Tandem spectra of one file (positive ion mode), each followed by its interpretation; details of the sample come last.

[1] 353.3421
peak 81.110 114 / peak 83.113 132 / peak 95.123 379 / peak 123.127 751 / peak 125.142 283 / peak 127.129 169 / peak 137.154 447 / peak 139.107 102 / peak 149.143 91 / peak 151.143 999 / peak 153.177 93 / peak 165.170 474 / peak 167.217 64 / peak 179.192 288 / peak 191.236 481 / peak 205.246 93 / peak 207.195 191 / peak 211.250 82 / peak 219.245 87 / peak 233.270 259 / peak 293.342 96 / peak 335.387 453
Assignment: The ion is C23H45O2+. This scan alone may not settle the call. Some main peaks are unassigned, so the spectrum may be mixed. Observed at 23.7 min.

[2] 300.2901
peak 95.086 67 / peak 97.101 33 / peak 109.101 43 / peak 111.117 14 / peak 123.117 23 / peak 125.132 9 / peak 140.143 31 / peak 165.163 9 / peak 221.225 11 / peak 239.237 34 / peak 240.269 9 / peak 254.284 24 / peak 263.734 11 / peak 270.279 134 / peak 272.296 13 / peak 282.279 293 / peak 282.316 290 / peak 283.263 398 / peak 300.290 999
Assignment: Tentatively Palmitoylethanolamide, CCCCCCCCCCCCCCCC(=O)NCCO or a related isomer (C18H37NO2, [M+H]+). Class: Organonitrogen compounds. Observed at 22.6 min.
Peak formulas, by exact mass: 300.290 = C18H38NO2+ (precursor) | 283.263 = C18H35O2+ (NH3 lost) | 282.279 = C18H36NO+ (H2O lost) | 270.279 = C17H36NO+ (CH2O lost) | 254.284 = C17H36N+ (CH2O2 lost) | 239.237 = C16H31O+ (C2H7NO lost) | 140.143 = C9H18N+ | 123.117 = C9H15+ | 109.101 = C8H13+ | 97.101 = C7H13+ | 95.086 = C7H11+
Ranked candidates for C18H37NO2 [M+H]+: Palmitoylethanolamide, CCCCCCCCCCCCCCCC(=O)NCCO (0.58) | 2-aminoethyl hexadecanoate, CCCCCCCCCCCCCCCC(=O)OCCN (0.03) | not listed (0.39)

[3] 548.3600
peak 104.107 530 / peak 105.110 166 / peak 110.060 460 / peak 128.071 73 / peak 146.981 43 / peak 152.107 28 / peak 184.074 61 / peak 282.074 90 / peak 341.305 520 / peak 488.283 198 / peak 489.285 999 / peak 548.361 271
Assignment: Formula candidates: C28H54NO7S+ (87% of fragment height). Neutral losses: C3H9N to 489.285. By mass alone: 104.107 C5H14NO+. Observed at 23.5 min.

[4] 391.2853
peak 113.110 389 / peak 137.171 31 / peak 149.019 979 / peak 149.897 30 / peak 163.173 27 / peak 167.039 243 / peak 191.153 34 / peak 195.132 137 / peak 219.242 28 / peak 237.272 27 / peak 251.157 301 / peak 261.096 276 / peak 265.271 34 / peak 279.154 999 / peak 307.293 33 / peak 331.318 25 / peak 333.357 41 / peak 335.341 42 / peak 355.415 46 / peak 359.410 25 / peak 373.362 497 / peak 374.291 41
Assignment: C24H39O4+; most likely C24H38O4 as [M+H]+. No structure assigned. Some main peaks are unassigned, so the spectrum may be mixed. Observed at 23.6 min.

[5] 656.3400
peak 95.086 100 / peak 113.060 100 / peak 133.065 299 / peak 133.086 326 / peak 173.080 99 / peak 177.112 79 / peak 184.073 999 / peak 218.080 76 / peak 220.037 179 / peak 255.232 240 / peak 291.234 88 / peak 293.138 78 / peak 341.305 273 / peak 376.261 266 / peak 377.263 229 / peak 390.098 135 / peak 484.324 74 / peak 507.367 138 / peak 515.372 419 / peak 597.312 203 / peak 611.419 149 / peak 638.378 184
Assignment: By mass alone: 95.086 C7H11+. Observed at 22.7 min.

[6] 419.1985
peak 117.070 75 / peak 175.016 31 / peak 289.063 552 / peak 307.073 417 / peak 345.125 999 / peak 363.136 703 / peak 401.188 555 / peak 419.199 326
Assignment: Best ion formula, uncertain: C23H32O5P+. Observed at 23.1 min.
Peak formulas, by exact mass: 419.199 = C23H32O5P+ (precursor) | 401.188 = C23H30O4P+ (H2O lost) | 363.136 = C19H24O5P+ (C4H8 lost) | 345.125 = C19H22O4P+ (C4H10O lost) | 307.073 = C15H16O5P+ | 289.063 = C15H14O4P+ | 117.070 = C9H9+

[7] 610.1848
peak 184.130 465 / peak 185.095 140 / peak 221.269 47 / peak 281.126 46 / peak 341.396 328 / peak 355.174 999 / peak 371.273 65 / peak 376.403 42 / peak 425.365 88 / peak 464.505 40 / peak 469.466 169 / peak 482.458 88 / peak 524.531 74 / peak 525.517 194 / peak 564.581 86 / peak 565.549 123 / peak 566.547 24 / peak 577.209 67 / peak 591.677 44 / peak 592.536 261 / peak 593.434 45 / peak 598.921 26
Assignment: Likely siloxane background ion. This scan alone may not settle the call. Observed at 23.7 min.

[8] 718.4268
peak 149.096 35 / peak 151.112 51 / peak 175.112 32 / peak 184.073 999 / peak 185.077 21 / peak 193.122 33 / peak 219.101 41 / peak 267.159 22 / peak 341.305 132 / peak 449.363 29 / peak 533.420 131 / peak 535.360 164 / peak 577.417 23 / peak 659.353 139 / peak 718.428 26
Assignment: Formula candidates: C36H65NO11P+ (97% of fragment height). Neutral losses: C3H9N to 659.353. Observed at 23.2 min.

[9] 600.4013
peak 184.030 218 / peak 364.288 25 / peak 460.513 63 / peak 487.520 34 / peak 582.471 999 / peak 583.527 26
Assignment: The ion is C32H59NO7P+. This scan alone may not settle the call. Some main peaks are unassigned, so the spectrum may be mixed. Observed at 23.9 min.

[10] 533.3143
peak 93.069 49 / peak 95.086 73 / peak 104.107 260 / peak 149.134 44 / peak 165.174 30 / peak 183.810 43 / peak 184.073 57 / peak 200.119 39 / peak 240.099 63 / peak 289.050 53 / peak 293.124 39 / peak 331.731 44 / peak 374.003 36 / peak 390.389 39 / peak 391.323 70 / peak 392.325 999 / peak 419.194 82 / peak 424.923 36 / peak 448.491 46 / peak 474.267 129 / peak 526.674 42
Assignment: By mass alone: 104.107 C5H14NO+, 95.086 C7H11+. Observed at 23.0 min.

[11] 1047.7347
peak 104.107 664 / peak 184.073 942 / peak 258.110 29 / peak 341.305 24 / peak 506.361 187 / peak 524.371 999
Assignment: The ion is C52H109N2O14P2+. Class: Glycerophospholipids. Observed at 23.4 min.
Peak formulas, by exact mass: 184.073 = C5H15NO4P+ | 104.107 = C5H14NO+

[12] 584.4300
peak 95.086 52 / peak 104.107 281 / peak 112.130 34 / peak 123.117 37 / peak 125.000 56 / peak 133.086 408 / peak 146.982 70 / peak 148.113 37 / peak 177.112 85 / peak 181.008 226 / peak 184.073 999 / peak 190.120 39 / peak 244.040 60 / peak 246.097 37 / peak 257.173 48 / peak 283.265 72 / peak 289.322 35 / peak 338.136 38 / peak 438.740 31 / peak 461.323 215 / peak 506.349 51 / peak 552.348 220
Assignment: By mass alone: 104.107 C5H14NO+, 95.086 C7H11+. Observed at 23.5 min.

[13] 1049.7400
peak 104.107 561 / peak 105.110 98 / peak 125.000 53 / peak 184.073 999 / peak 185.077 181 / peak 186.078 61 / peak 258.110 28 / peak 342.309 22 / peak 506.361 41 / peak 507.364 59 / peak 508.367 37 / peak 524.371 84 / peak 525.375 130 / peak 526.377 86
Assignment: The ion is C52H109N2O14P2+. What was isolated is the M+2 isotope of that ion. Observed at 23.4 min.

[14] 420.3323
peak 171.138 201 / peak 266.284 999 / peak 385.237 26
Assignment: Best ion formula, uncertain: C22H46NO6+. Observed at 22.5 min.
Peak formulas, by exact mass: 266.284 = C18H36N+ | 171.138 = C10H19O2+

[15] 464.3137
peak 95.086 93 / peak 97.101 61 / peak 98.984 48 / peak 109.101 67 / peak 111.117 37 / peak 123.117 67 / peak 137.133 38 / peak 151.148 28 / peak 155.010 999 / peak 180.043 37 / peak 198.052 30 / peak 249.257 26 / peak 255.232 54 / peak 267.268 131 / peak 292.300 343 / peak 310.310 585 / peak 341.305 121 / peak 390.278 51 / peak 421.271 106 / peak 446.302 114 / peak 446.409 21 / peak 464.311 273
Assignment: C23H47NO6P+; most likely C23H46NO6P as [M+H]+. No structure assigned. Class: Glycerophospholipids. Observed at 24.1 min.
Peak formulas, by exact mass: 464.311 = C23H47NO6P+ (precursor) | 446.302 = C23H45NO5P+ (H2O lost) | 421.271 = C21H42O6P+ (C2H5N lost) | 390.278 = C20H41NO4P+ (C3H6O2 lost) | 341.305 = C21H41O3+ | 310.310 = C20H40NO+ | 292.300 = C20H38N+ | 267.268 = C18H35O+ | 255.232 = C16H31O2+ | 155.010 = C3H8O5P+ | 123.117 = C9H15+ | 109.101 = C8H13+ | 98.984 = H4O4P+ | 97.101 = C7H13+ | 95.086 = C7H11+

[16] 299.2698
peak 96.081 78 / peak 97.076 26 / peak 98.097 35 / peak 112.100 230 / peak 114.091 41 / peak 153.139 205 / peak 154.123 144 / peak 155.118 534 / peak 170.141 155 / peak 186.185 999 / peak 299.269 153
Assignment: Formula candidates: C17H35N2O2+ (100% of fragment height). The first would be C17H34N2O2 as [M+H]+. Under C17H35N2O2+: fragment formulas: 186.185 C11H24NO+, 155.118 C8H15N2O+, 154.123 C9H16NO+, 153.139 C9H17N2+, 114.091 C6H12NO+, 96.081 C6H10N+. Observed at 23.7 min.

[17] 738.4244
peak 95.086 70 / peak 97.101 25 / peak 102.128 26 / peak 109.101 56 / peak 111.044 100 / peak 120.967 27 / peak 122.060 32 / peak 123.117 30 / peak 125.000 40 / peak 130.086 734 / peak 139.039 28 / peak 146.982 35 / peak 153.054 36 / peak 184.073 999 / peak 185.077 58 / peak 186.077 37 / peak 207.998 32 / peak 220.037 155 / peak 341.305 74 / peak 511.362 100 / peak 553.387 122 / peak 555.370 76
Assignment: By mass alone: 109.101 C8H13+, 95.086 C7H11+. Observed at 22.9 min.

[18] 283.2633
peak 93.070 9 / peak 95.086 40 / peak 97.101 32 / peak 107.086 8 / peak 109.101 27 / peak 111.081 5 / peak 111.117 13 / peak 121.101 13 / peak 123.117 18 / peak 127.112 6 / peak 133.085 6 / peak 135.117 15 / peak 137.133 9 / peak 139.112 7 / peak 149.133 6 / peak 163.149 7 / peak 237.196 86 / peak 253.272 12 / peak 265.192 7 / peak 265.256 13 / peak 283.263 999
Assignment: C18H35O2+; most likely C18H34O2 as [M+H]+. No structure assigned. Observed at 23.3 min.
Peak formulas, by exact mass: 283.263 = C18H35O2+ (precursor) | 149.133 = C11H17+ | 139.112 = C9H15O+ | 137.133 = C10H17+ | 135.117 = C10H15+ | 127.112 = C8H15O+ | 123.117 = C9H15+ | 121.101 = C9H13+ | 111.117 = C8H15+ | 111.081 = C7H11O+ | 109.101 = C8H13+ | 107.086 = C8H11+ | 97.101 = C7H13+ | 95.086 = C7H11+ | 93.070 = C7H9+

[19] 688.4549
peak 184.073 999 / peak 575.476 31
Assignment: Likely the lipid PS O-30:3 (C36H66NO9P, [M+H]+). Observed at 23.4 min.
Peak formulas, by exact mass: 184.073 = C5H15NO4P+

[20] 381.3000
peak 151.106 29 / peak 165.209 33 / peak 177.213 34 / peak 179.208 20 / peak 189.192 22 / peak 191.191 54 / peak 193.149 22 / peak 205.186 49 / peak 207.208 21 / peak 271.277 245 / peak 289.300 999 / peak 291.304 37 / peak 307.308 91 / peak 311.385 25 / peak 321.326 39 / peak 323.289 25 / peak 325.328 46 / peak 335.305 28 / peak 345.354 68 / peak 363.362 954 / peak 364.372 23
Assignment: The ion is C23H41O4+. This scan alone may not settle the call. Some main peaks are unassigned, so the spectrum may be mixed. Observed at 23.3 min.

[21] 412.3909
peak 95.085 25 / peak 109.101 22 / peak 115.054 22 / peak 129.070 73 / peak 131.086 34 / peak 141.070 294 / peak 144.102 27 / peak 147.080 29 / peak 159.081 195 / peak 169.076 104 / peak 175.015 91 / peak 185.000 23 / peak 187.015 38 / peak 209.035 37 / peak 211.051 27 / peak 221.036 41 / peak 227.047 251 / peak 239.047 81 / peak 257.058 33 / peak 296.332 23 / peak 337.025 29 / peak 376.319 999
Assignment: By mass alone: 141.070 C11H9+, 129.070 C10H9+. Observed at 23.0 min.

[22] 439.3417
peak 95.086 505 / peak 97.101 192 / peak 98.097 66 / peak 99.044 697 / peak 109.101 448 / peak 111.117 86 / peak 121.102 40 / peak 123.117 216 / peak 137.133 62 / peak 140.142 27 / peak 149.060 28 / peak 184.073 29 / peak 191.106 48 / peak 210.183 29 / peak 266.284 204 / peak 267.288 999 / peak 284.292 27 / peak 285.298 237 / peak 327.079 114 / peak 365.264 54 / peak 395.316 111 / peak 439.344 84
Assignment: By mass alone: 137.133 C10H17+, 123.117 C9H15+, 111.117 C8H15+, 109.101 C8H13+, 98.097 C6H12N+, 97.101 C7H13+, 95.086 C7H11+. Observed at 24.2 min.

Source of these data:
Species: Mus musculus; MERS coronavirus
Mass spectrometer: LTQ Orbitrap Velos
Strain: C57BL/6J-hDPP4
Material: lung
Time: day 2
Treatment: icMERS-CoV MA1 infection, 5x10^4 pfu
Method: lipidomics LC-MS/MS positive mode, LTQ Orbitrap Velos, HSS T3
Dose: 5x10^4 pfu
Data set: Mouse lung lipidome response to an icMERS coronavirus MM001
